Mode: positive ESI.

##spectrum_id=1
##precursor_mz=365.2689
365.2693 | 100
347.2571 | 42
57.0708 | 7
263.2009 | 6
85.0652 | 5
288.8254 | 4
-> Likely formula C22H36O4 ([M+H]+, ion C22H37O4+). Energy setting: 27.5.

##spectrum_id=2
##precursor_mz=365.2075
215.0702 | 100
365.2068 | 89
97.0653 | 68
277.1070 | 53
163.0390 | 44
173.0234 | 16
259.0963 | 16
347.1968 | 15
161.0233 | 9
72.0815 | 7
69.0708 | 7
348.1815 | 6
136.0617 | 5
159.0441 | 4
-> Neutral losses: H2O to 347.1968. Ranked ion formulas (unconfirmed): C19H29N2O5+ (71% of fragment height). Top candidate: [M+H]+ of C19H28N2O5. If C19H29N2O5+: fragments: 348.1815 C19H26NO5+, 347.1968 C19H27N2O4+, 277.1070 C15H17O5+, 163.0390 C9H7O3+, 161.0233 C9H5O3+, 159.0441 C10H7O2+, 136.0617 C4H10NO4+, 97.0653 C6H9O+, 72.0815 C4H10N+, 69.0708 C5H9+. Energy setting: 27.5.

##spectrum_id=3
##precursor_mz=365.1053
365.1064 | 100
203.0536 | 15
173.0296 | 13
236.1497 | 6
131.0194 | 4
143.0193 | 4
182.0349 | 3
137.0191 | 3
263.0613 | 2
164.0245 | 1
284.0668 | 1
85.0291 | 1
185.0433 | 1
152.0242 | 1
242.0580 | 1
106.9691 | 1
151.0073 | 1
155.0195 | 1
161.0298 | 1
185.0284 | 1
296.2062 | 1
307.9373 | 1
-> Tentative composition C12H22NaO11+. Energy setting: 27.5.
Assigned peaks: 85.0291 C4H5O2+ | 143.0193 C2H7O7+ | 155.0195 C3H7O7+ | 173.0296 C3H9O8+ | 185.0433 C6H10NaO5+ | 203.0536 C6H12NaO6+ | 263.0613 C6H15O11+ | 365.1064 C12H22NaO11+ (precursor)

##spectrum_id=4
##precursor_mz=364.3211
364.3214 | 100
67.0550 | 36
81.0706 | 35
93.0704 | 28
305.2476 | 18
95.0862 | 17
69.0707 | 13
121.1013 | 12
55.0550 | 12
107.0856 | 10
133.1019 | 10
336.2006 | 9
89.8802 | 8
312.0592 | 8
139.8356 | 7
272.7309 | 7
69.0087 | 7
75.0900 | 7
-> Likely formula C23H42NO2 ([M]+, ion C23H42NO2+). Energy setting: 27.5.
Assigned peaks: 55.0550 C4H7+ | 67.0550 C5H7+ | 69.0707 C5H9+ | 81.0706 C6H9+ | 93.0704 C7H9+ | 95.0862 C7H11+ | 107.0856 C8H11+ | 121.1013 C9H13+ | 133.1019 C10H13+ | 305.2476 C20H33O2+ | 364.3214 C23H42NO2+ (precursor)

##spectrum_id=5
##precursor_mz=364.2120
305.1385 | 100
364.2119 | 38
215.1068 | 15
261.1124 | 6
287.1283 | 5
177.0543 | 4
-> Likely formula C20H30NO5 ([M]+, ion C20H30NO5+). Energy setting: 27.5.
Assigned peaks: 177.0543 C10H9O3+ | 215.1068 C14H15O2+ | 261.1124 C15H17O4+ | 287.1283 C17H19O4+ | 305.1385 C17H21O5+ | 364.2119 C20H30NO5+ (precursor)

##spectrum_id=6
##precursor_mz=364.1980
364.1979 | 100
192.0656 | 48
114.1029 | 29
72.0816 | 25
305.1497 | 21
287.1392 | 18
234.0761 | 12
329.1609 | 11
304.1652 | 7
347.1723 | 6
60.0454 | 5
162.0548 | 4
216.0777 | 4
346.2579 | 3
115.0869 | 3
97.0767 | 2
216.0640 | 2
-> Tentative composition C17H26N5O4+. Energy setting: 27.5.
Assigned peaks: 60.0454 C2H6NO+ | 72.0816 C4H10N+ | 97.0767 C5H9N2+ | 114.1029 C5H12N3+ | 115.0869 C5H11N2O+ | 162.0548 C9H8NO2+ | 192.0656 C10H10NO3+ | 216.0777 C11H10N3O2+ | 234.0761 C12H12NO4+ | 287.1392 C16H19N2O3+ | 304.1652 C16H22N3O3+ | 305.1497 C16H21N2O4+ | 329.1609 C17H21N4O3+ | 347.1723 C17H23N4O4+ | 364.1979 C17H26N5O4+ (precursor)

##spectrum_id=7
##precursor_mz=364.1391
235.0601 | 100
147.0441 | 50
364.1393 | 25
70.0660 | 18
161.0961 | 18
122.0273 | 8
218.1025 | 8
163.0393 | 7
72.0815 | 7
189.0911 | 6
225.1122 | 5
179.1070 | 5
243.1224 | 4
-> Ranked ion formulas (unconfirmed): C18H22NO7+ (75% of fragment height). If C18H22NO7+: main product ions: 243.1224 C12H19O5+, 235.0601 C12H11O5+, 225.1122 C12H17O4+, 218.1025 C9H16NO5+, 189.0911 C12H13O2+, 179.1070 C11H15O2+, 163.0393 C9H7O3+, 161.0961 C11H13O+, 147.0441 C9H7O2+, 72.0815 C4H10N+, 70.0660 C4H8N+. Energy setting: 27.5.

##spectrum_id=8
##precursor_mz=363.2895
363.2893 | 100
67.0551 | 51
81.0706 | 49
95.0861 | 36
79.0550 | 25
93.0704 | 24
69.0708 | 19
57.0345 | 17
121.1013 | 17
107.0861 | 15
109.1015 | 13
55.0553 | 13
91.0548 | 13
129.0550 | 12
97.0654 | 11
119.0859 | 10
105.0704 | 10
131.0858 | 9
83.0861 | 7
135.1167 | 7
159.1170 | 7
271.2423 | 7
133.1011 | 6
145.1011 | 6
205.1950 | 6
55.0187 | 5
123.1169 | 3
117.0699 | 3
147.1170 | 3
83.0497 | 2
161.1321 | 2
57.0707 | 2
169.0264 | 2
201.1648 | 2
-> Likely formula C23H40O4 ([M+H-H2O]+, ion C23H39O3+). Energy setting: 27.5.
Assigned peaks: 55.0187 C3H3O+ | 55.0553 C4H7+ | 57.0345 C3H5O+ | 57.0707 C4H9+ | 67.0551 C5H7+ | 69.0708 C5H9+ | 79.0550 C6H7+ | 81.0706 C6H9+ | 83.0497 C5H7O+ | 83.0861 C6H11+ | 91.0548 C7H7+ | 93.0704 C7H9+ | 95.0861 C7H11+ | 97.0654 C6H9O+ | 105.0704 C8H9+ | 107.0861 C8H11+ | 109.1015 C8H13+ | 117.0699 C9H9+ | 119.0859 C9H11+ | 121.1013 C9H13+ | 123.1169 C9H15+ | 129.0550 C6H9O3+ | 131.0858 C10H11+ | 133.1011 C10H13+ | 135.1167 C10H15+ | 145.1011 C11H13+ | 147.1170 C11H15+ | 159.1170 C12H15+ | 161.1321 C12H17+ | 201.1648 C15H21+ | 205.1950 C15H25+ | 271.2423 C20H31+ | 363.2893 C23H39O3+ (precursor)

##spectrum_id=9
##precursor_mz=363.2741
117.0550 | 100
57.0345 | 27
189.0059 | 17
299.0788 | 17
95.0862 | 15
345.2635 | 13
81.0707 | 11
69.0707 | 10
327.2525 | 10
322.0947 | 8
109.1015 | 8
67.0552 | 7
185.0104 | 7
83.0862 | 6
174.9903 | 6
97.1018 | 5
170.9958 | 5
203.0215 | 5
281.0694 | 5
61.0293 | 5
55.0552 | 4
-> Likely formula C19H38O6 ([M+H]+, ion C19H39O6+). Energy setting: 27.5.
Assigned peaks: 55.0552 C4H7+ | 57.0345 C3H5O+ | 61.0293 C2H5O2+ | 67.0552 C5H7+ | 69.0707 C5H9+ | 81.0707 C6H9+ | 83.0862 C6H11+ | 95.0862 C7H11+ | 97.1018 C7H13+ | 109.1015 C8H13+ | 117.0550 C5H9O3+ | 327.2525 C19H35O4+ | 345.2635 C19H37O5+

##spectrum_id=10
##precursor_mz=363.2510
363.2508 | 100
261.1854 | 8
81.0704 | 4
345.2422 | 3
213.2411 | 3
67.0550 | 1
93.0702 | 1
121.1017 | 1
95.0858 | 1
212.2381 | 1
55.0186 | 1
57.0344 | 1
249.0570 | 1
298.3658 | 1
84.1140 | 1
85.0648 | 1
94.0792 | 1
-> Tentative composition C20H36NaO4+. Energy setting: 27.5.
Assigned peaks: 55.0186 C3H3O+ | 57.0344 C3H5O+ | 67.0550 C5H7+ | 81.0704 C6H9+ | 85.0648 C5H9O+ | 93.0702 C7H9+ | 95.0858 C7H11+ | 121.1017 C9H13+ | 261.1854 C17H25O2+ | 363.2508 C20H36NaO4+ (precursor)

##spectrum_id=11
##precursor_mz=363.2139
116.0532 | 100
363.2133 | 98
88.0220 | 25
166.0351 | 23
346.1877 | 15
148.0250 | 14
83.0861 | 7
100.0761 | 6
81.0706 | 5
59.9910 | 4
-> Neutral losses: NH3 to 346.1877. Ranked ion formulas (unconfirmed): C17H35N2O2S2+ (66% of fragment height). Top candidate: [M+H]+ of C17H34N2O2S2. If C17H35N2O2S2+: main product ions: 346.1877 C17H32NO2S2+, 166.0351 C5H12NOS2+, 148.0250 C5H10NS2+, 116.0532 C5H10NS+, 100.0761 C5H10NO+, 88.0220 C3H6NS+, 83.0861 C6H11+, 81.0706 C6H9+, 59.9910 CH2NS+. Energy setting: 27.5.

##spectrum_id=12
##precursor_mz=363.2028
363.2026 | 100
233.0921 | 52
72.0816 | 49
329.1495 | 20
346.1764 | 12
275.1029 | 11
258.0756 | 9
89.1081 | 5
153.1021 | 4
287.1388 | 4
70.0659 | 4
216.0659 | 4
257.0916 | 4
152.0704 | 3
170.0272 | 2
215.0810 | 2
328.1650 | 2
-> Likely formula C18H26N4O4 ([M+H]+, ion C18H27N4O4+). Energy setting: 27.5.
Assigned peaks: 70.0659 C4H8N+ | 72.0816 C4H10N+ | 89.1081 C4H13N2+ | 152.0704 C8H10NO2+ | 153.1021 C8H13N2O+ | 215.0810 C12H11N2O2+ | 216.0659 C12H10NO3+ | 233.0921 C12H13N2O3+ | 275.1029 C14H15N2O4+ | 287.1388 C16H19N2O3+ | 328.1650 C18H22N3O3+ | 346.1764 C18H24N3O4+ | 363.2026 C18H27N4O4+ (precursor)

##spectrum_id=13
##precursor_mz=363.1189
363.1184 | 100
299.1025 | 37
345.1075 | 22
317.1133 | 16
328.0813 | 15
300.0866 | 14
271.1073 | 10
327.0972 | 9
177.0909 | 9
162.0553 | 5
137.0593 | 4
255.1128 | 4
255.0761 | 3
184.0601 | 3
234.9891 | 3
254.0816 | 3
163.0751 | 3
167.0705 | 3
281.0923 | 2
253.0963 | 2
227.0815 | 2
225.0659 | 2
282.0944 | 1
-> Likely formula C17H18N2O7 ([M+H]+, ion C17H19N2O7+). Energy setting: 27.5.
Assigned peaks: 137.0593 C8H9O2+ | 162.0553 C9H8NO2+ | 163.0751 C10H11O2+ | 167.0705 C9H11O3+ | 177.0909 C11H13O2+ | 184.0601 C8H10NO4+ | 225.0659 C13H9N2O2+ | 227.0815 C13H11N2O2+ | 254.0816 C15H12NO3+ | 255.0761 C14H11N2O3+ | 255.1128 C15H15N2O2+ | 271.1073 C15H15N2O3+ | 281.0923 C16H13N2O3+ | 299.1025 C16H15N2O4+ | 300.0866 C16H14NO5+ | 317.1133 C16H17N2O5+ | 327.0972 C17H15N2O5+ | 328.0813 C17H14NO6+ | 363.1184 C17H19N2O7+ (precursor)

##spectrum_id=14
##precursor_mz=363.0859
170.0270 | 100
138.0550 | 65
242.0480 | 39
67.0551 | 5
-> Fragments with one fitting formula: 138.0550 C7H8NO2+. Ranked ion formulas (unconfirmed): C13H19N2O8S+ (84% of fragment height). Energy setting: 27.5.

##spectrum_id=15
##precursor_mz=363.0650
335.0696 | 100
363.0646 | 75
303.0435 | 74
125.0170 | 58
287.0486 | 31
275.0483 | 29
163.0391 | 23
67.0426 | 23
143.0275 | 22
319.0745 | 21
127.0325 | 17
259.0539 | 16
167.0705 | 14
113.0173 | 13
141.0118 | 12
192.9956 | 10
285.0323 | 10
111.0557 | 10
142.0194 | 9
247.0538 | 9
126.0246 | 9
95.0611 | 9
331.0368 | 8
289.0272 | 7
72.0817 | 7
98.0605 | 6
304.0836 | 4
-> Tentative composition C16H15N2O6S+. Energy setting: 27.5.
Assigned peaks: 95.0611 C5H7N2+ | 98.0605 C5H8NO+ | 111.0557 C5H7N2O+ | 113.0173 C4H5N2S+ | 125.0170 C5H5N2S+ | 127.0325 C5H7N2S+ | 141.0118 C5H5N2OS+ | 143.0275 C5H7N2OS+ | 163.0391 C9H7O3+ | 167.0705 C9H11O3+ | 192.9956 C9H5O3S+ | 247.0538 C12H11N2O2S+ | 259.0539 C13H11N2O2S+ | 275.0483 C13H11N2O3S+ | 287.0486 C14H11N2O3S+ | 303.0435 C14H11N2O4S+ | 319.0745 C15H15N2O4S+ | 335.0696 C15H15N2O5S+ | 363.0646 C16H15N2O6S+ (precursor)

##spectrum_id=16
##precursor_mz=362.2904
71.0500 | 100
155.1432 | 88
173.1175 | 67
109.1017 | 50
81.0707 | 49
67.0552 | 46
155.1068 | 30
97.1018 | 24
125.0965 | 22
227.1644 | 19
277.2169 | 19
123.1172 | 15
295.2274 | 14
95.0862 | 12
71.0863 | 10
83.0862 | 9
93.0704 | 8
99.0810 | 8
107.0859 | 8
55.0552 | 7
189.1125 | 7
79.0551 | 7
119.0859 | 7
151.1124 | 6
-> Tentatively the lipid FA 19:1;O3 (C19H36O5, [M+NH4]+). Energy setting: 27.5.
Assigned peaks: 55.0552 C4H7+ | 67.0552 C5H7+ | 71.0500 C4H7O+ | 71.0863 C5H11+ | 79.0551 C6H7+ | 81.0707 C6H9+ | 83.0862 C6H11+ | 93.0704 C7H9+ | 95.0862 C7H11+ | 97.1018 C7H13+ | 99.0810 C6H11O+ | 107.0859 C8H11+ | 109.1017 C8H13+ | 119.0859 C9H11+ | 123.1172 C9H15+ | 125.0965 C8H13O+ | 151.1124 C10H15O+ | 155.1068 C9H15O2+ | 155.1432 C10H19O+ | 173.1175 C9H17O3+ | 189.1125 C9H17O4+ | 277.2169 C18H29O2+ | 295.2274 C18H31O3+

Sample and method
Study organism: Selaginella moellendorffii
Mass spectrometer: Q Exactive
Data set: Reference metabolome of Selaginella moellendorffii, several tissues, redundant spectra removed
